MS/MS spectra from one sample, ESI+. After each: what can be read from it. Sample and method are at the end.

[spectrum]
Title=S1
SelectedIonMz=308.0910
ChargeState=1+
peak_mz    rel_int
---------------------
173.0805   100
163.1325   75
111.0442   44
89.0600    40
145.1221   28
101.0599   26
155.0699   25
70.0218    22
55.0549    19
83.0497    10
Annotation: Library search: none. Candidate ion formulas, none certain: C10H18N3O6S+ (score 0.16, explains 76%). Small ions: 89.0600 C4H9O2+, 55.0549 C4H7+. Commonly read as 89.0600 (polyethylene glycol unit), though other structures fit. Elutes at 5.0 min.

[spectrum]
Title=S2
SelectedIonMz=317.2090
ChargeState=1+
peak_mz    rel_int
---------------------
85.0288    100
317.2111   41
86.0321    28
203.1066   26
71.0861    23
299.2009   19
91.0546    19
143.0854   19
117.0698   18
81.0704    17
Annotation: The ion is C20H29O3+. A better scan would help confirm this. Estimated probability 0.95. Elutes at 5.0 min.
Peak formulas, by exact mass: m/z 71.0861 C5H11+; m/z 81.0704 C6H9+; m/z 85.0288 C4H5O2+; m/z 91.0546 C7H7+; m/z 117.0698 C9H9+; m/z 143.0854 C11H11+; m/z 203.1066 C13H15O2+; m/z 299.2009 C20H27O2+ (loss of H2O); m/z 317.2111 C20H29O3+ precursor

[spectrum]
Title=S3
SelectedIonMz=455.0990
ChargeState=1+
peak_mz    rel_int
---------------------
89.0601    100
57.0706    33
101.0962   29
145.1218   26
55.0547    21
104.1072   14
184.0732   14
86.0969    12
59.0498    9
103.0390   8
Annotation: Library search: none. No formula scored well. Small ions: 104.1072 C5H14NO+, 103.0390 C4H7O3+, 89.0601 C4H9O2+, 86.0969 C5H12N+, 59.0498 C3H7O+, 57.0706 C4H9+, 55.0547 C4H7+. Commonly read as 89.0601 (polyethylene glycol unit), though other structures fit. Elutes at 5.0 min.

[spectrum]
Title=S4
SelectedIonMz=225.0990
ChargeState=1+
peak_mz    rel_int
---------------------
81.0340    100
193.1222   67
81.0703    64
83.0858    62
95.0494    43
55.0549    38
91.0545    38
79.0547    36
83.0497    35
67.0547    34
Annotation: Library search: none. No formula scored well. Small ions: 91.0545 C7H7+, 83.0858 C6H11+, 81.0703 C6H9+, 79.0547 C6H7+, 67.0547 C5H7+, 55.0549 C4H7+. Commonly read as 91.0545 (benzyl or tropylium), though other structures fit. Elutes at 5.0 min.

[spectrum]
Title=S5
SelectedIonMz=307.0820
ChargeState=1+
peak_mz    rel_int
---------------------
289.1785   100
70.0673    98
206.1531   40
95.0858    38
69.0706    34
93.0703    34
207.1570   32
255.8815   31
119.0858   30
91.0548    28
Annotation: Tentative composition C16H11N4O3+. This spectrum alone may not be enough to confirm it. Elutes at 5.0 min.

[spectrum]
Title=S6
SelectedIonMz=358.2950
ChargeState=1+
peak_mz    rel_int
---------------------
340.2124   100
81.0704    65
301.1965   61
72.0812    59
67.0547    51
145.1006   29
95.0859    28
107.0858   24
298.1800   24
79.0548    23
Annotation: Tentative composition C20H40NO4+. A better scan would help confirm this. Estimated probability 0.83. Elutes at 5.0 min.
Peak formulas, by exact mass: m/z 67.0547 C5H7+; m/z 79.0548 C6H7+; m/z 81.0704 C6H9+; m/z 95.0859 C7H11+; m/z 107.0858 C8H11+; m/z 145.1006 C11H13+

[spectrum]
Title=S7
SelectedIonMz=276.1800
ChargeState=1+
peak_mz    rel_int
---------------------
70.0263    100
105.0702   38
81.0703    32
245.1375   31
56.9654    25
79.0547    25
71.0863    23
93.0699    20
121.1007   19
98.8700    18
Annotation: C13H26NO5+; most likely C13H22O5 as [M+NH4]+. No structure assigned. A better scan would help confirm this. Estimated probability 0.92. Elutes at 5.0 min.
Peak formulas, by exact mass: m/z 71.0863 C5H11+; m/z 79.0547 C6H7+; m/z 81.0703 C6H9+; m/z 93.0699 C7H9+; m/z 105.0702 C8H9+; m/z 121.1007 C9H13+; m/z 245.1375 C12H21O5+ (loss of CH5N)

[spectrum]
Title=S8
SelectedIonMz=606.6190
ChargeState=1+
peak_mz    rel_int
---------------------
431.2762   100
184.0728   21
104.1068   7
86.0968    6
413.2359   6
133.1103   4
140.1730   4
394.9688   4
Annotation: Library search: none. No formula scored well. Small ions: 104.1068 C5H14NO+, 86.0968 C5H12N+. Elutes at 5.0 min.

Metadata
Organism or sample type: Papio
Acquired on: Q Exactive
Study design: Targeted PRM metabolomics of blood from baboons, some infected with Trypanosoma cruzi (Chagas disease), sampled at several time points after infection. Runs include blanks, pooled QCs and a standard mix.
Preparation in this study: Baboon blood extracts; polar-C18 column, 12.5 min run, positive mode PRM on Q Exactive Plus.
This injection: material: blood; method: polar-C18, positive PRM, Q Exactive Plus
Data set: Massive UTEP BB Pos PRM 04192019
